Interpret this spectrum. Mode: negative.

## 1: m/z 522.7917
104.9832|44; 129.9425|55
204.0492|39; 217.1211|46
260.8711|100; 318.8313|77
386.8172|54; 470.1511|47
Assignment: Likely inorganic or metal-containing ion. It comes off at 3 s. Collision energy 35.

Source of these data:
Organism or sample type: Homo sapiens
Mass spectrometer: Obitrap ID-X Tribrid
Run details: method: HILIC, negative ESI, metabolomics; time: 872 days post-mortem; material: tibial bone; clinical group: deceased body donor; decomposition stage: Skeletonised
Data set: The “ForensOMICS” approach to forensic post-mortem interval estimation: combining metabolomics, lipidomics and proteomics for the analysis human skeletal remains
